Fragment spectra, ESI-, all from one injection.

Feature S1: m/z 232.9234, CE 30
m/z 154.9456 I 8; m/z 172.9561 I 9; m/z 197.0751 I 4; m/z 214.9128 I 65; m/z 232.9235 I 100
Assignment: Reads as inorganic or metal-containing ion. Estimated probability 0.80. It comes off at 257 s.

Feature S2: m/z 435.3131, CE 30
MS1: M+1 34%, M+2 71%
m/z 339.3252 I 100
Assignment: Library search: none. Ranked ion formulas (unconfirmed): C23H47O5S-, score 0.74. Top candidate: [M-H]- of C23H48O5S. It comes off at 264 s.

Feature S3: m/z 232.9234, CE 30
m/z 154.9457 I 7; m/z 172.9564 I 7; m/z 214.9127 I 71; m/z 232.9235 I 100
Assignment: Reads as inorganic or metal-containing ion. Estimated probability 0.80. It comes off at 252 s.

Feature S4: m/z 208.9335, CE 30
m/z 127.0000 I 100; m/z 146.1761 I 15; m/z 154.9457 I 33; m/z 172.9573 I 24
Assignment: Best ion formula, uncertain: C7H4Cl3O-. A better scan would help confirm this. It comes off at 260 s.

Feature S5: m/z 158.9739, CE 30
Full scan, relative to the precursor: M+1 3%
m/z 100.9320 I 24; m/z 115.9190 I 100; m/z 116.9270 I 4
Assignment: Reads as inorganic or metal-containing ion. Estimated probability 0.80. It comes off at 262 s.

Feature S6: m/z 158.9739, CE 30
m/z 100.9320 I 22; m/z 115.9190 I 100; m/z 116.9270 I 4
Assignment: Reads as inorganic or metal-containing ion. Estimated probability 0.80. It comes off at 255 s.

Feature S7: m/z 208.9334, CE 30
m/z 127.0000 I 100; m/z 154.9460 I 44; m/z 172.9564 I 90 "C7H3Cl2O- (loss of HCl)"; m/z 203.0928 I 28; m/z 208.9341 I 21 "precursor"
Assignment: Ion C7H4Cl3O-, likely [M-H]- of C7H5Cl3O; structure open. A better scan would help confirm this. Estimated probability 0.77. It comes off at 255 s.

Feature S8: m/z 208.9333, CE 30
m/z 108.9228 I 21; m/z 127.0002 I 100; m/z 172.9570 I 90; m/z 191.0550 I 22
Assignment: Best ion formula, uncertain: C7H4Cl3O-. A better scan would help confirm this. Much of the strong signal is not assigned to this ion. It comes off at 258 s.

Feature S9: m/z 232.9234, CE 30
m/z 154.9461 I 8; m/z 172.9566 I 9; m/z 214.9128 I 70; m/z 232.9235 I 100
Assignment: Reads as inorganic or metal-containing ion. Estimated probability 0.80. It comes off at 260 s.

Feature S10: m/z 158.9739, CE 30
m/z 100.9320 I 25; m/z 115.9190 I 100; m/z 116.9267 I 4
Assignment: Reads as inorganic or metal-containing ion. Estimated probability 0.80. It comes off at 260 s.

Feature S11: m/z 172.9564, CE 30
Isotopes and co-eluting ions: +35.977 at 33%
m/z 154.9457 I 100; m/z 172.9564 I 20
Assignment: Best ion formula, uncertain: C7H3Cl2O-. May be an in-source fragment. Estimated probability 0.83. It comes off at 262 s.

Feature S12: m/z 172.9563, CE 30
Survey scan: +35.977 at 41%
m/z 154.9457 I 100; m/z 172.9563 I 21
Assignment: Best ion formula, uncertain: C7H3Cl2O-. May be an in-source fragment. Estimated probability 0.83. It comes off at 264 s.

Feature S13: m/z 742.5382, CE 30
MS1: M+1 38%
m/z 152.9939 I 9; m/z 203.0975 I 2; m/z 281.2125 I 4; m/z 281.2473 I 100 "C18H33O2-"; m/z 590.1040 I 2;
m/z 742.5363 I 27 "precursor"
Assignment: Ion C41H77NO8P-, likely [M-H]- of C41H78NO8P; structure open. Estimated probability 0.98. It comes off at 251 s.
Chance of each structure for C41H78NO8P [M-H]-: CCCCCCC=CCCCCCCCCCC(=O)NCCOP(=O)(O)OCC(O)COC(=O)CCCCCCCC=CCCCCCCCC, p=0.30 | something else, p=0.70

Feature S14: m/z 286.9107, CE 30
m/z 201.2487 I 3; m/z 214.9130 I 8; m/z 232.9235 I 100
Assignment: Reads as inorganic or metal-containing ion. A better scan would help confirm this. Estimated probability 0.78. It comes off at 257 s.

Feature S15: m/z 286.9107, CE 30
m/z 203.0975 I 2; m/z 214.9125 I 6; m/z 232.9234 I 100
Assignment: Reads as inorganic or metal-containing ion. A better scan would help confirm this. Estimated probability 0.78. It comes off at 264 s.

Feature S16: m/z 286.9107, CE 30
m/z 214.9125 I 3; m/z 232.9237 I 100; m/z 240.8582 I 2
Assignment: Reads as inorganic or metal-containing ion. A better scan would help confirm this. Estimated probability 0.78. It comes off at 261 s.

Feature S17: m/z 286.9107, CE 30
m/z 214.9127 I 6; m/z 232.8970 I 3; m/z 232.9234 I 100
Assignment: Reads as inorganic or metal-containing ion. A better scan would help confirm this. Estimated probability 0.78. It comes off at 252 s.

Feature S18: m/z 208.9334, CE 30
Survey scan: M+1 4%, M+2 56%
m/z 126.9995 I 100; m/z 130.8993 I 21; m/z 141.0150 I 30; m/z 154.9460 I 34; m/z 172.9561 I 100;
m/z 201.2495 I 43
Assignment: Best ion formula, uncertain: C7H4Cl3O-. A better scan would help confirm this. It comes off at 252 s.

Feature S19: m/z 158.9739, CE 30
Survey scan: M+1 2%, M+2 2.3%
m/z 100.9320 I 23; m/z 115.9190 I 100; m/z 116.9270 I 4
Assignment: Reads as inorganic or metal-containing ion. Estimated probability 0.80. It comes off at 257 s.

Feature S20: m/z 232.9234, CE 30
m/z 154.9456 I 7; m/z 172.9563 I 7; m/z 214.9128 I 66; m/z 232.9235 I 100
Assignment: Reads as inorganic or metal-containing ion. Estimated probability 0.80. It comes off at 255 s.

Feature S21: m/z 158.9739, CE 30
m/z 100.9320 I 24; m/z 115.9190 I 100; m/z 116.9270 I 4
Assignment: Reads as inorganic or metal-containing ion. Estimated probability 0.80. It comes off at 252 s.

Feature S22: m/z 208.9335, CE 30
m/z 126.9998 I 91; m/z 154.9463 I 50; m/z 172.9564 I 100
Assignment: Best ion formula, uncertain: C7H4Cl3O-. A better scan would help confirm this. It comes off at 263 s.

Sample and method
Source: Homo sapiens
Instrument: Thermo Q Exactive Plus Orbitrap
Preparation in this study: 20 uL jejunum supernatant, biphasic liquid-liquid extraction; HILIC and CSH LC-MS/MS in positive and negative modes on Q Exactive Plus; MS-DIAL processing.
This injection: material: jejunum lumen supernatant; time: time point 10; method: CSH, negative mode; factor: Time point 10
Study: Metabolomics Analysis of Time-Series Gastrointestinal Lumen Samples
